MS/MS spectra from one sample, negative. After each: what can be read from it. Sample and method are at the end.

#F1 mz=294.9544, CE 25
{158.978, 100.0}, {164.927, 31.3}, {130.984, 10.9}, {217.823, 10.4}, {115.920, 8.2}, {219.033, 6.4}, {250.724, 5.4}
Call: Reads as inorganic or metal-containing ion. Estimated probability 0.80. Observed at 1032 s.

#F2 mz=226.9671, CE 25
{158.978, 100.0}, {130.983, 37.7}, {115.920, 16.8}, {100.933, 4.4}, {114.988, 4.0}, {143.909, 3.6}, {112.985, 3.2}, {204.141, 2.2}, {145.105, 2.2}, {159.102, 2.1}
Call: Reads as inorganic or metal-containing ion. Estimated probability 0.80. Observed at 1034 s.

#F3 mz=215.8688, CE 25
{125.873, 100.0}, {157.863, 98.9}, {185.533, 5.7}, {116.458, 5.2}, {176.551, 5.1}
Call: Reads as inorganic or metal-containing ion. A better scan would help confirm this. Estimated probability 0.78. Observed at 1034 s.

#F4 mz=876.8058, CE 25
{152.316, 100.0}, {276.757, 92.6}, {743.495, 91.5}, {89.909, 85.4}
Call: Ion formula probably C55H106NO6-. A better scan would help confirm this. Some main peaks are unassigned, so the spectrum may be mixed. The spectrum may be mixed. Observed at 1035 s.

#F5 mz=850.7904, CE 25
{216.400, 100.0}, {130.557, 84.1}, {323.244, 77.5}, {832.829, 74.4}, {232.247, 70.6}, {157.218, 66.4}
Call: Ion formula probably C53H104NO6-. Some main peaks are unassigned, so the spectrum may be mixed. Observed at 1035 s.

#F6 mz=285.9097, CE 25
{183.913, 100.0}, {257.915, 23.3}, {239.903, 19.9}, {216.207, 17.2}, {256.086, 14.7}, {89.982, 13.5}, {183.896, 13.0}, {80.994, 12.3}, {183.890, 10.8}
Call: Reads as inorganic or metal-containing ion. A better scan would help confirm this. Estimated probability 0.78. Observed at 1035 s.

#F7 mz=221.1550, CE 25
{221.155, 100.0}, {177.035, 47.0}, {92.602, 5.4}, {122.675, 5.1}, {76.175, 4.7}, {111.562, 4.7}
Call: The ion is C14H21O2-. Possibly formed in the source. Observed at 1038 s.

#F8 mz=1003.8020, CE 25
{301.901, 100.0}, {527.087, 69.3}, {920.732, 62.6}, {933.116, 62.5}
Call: Ion formula probably C64H107O8-. Some main peaks are unassigned, so the spectrum may be mixed. Observed at 1038 s.

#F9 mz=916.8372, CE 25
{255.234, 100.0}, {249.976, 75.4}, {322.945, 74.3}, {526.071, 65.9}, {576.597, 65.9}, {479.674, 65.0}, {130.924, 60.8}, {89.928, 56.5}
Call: Ion formula probably C58H110NO6-. Some main peaks are unassigned, so the spectrum may be mixed. Observed at 1039 s.

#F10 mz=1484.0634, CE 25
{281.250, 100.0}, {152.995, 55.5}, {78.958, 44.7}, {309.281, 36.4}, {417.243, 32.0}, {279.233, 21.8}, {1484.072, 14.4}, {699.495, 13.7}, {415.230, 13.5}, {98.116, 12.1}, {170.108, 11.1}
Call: C83H153O17P2-; most likely C83H154O17P2 as [M-H]-. No structure assigned. Class: Glycerophospholipids. Estimated probability 0.71. Observed at 1040 s.
Assigned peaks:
- 78.958 O3P-
- 152.995 C3H6O5P-
- 279.233 C18H31O2-
- 281.250 C18H33O2-
- 309.281 C20H37O2-
- 415.230 C28H31O3-
- 417.243 C21H38O6P-
- 1484.072 C83H153O17P2- (precursor)

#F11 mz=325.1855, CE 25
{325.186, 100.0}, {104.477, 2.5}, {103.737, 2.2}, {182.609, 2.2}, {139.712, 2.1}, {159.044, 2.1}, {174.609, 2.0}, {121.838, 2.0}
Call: Ion formula probably C18H29O3S-. A better scan would help confirm this. Observed at 1047 s.

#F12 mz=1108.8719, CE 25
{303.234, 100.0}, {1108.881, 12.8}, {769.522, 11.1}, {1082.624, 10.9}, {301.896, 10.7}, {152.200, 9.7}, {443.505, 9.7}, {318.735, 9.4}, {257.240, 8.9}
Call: A weak lead: PC 60:8, C68H120NO8P, [M-H]-. Estimated probability 0.63. Observed at 1052 s.
Assigned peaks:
- 303.234 C20H31O2-
- 769.522 C46H74O7P-
- 1108.881 C68H119NO8P- (precursor)

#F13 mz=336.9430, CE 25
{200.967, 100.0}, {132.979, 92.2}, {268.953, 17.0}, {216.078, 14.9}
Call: Reads as inorganic or metal-containing ion. Estimated probability 0.80. Observed at 1053 s.

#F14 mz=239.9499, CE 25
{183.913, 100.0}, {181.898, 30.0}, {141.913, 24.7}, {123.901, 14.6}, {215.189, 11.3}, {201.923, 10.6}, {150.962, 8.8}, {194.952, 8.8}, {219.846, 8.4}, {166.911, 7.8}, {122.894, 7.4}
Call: Reads as inorganic or metal-containing ion. Estimated probability 0.80. The spectrum may be mixed. Observed at 1056 s.

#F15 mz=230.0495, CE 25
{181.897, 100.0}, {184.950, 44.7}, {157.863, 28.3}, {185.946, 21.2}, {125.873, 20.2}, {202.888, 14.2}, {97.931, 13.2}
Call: Reads as inorganic or metal-containing ion. Estimated probability 0.80. The spectrum may be mixed. Observed at 1058 s.

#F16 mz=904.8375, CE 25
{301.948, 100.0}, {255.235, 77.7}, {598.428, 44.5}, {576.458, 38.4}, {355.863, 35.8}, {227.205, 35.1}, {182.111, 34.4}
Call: Ion formula probably C57H110NO6-. Some main peaks are unassigned, so the spectrum may be mixed. The spectrum may be mixed. Observed at 1059 s.

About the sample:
Species: Homo sapiens
Mass spectrometer: ABI Sciex 6600 TripleTOF
Preparation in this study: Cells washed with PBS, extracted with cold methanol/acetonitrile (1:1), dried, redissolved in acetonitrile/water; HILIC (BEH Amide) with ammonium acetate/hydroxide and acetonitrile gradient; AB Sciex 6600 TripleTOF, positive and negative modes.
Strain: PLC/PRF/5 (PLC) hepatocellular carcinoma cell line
Genotype: wild type
Material: Cultured cells
Run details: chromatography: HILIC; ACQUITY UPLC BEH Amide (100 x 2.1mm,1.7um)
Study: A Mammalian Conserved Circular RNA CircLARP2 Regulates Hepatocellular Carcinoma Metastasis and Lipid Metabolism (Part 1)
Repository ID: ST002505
